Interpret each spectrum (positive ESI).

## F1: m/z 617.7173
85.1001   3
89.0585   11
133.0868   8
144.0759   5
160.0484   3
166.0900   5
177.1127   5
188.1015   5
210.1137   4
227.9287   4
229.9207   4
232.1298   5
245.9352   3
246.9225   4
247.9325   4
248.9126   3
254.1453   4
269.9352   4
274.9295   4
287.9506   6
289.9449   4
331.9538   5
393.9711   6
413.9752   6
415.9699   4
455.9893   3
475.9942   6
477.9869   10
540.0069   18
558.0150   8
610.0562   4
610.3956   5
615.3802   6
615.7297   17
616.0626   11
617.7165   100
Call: Reads as inorganic or metal-containing ion. This scan alone may not settle the call. RT = 433 s

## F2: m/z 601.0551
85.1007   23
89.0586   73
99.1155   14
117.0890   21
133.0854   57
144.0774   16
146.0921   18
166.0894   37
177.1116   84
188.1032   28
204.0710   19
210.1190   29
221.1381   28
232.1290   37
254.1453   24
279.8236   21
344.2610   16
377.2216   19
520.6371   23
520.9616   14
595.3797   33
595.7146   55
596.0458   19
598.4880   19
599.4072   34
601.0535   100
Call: Low-mass fragments fit 146.0921 C5H12N3O2+, 85.1007 C6H13+. Formula: undetermined. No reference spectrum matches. RT = 433 s

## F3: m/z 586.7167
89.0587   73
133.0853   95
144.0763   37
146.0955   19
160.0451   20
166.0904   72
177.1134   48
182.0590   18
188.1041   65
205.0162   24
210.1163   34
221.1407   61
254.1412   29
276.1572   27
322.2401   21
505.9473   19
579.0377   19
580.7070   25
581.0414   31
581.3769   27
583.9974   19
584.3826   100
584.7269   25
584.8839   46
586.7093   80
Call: Low-mass fragments fit 146.0955 C10H12N+, 144.0763 C5H10N3O2+. Formula: undetermined. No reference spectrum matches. RT = 434 s

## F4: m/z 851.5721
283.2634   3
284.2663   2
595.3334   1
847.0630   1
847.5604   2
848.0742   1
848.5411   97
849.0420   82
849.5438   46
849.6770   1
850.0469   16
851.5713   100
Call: Tentative composition C42H84NaO15+. This ion alone may not settle the call. RT = 436 s

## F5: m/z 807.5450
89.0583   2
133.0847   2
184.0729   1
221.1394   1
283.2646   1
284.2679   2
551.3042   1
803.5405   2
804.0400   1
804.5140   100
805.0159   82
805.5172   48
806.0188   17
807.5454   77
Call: Tentative composition C40H80NaO14+. This ion alone may not settle the call. RT = 437 s

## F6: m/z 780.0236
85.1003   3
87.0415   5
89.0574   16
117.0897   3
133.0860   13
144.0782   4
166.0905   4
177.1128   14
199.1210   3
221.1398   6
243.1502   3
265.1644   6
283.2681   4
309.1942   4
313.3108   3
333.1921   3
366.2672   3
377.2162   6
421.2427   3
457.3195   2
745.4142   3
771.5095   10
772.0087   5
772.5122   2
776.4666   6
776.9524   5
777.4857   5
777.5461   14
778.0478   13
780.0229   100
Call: Low-mass fragments fit 133.0860 C6H13O3+, 85.1003 C6H13+. Often a marker: 133.0860 (polyethylene glycol unit); isomers are possible. Formula: undetermined. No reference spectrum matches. RT = 438 s

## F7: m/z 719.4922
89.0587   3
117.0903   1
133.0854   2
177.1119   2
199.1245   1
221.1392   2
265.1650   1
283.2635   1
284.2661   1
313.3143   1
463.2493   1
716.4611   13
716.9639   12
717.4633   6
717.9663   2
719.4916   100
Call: Tentative composition C36H72NaO12+. RT = 439 s

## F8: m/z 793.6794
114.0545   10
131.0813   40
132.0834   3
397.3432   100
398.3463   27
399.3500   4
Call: The ion at 397.3432 would be the monomer if this is a proton-bound dimer. Low-mass fragments fit 131.0813 C5H11N2O2+, 114.0545 C5H8NO2+. Formula: undetermined. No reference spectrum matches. RT = 440 s
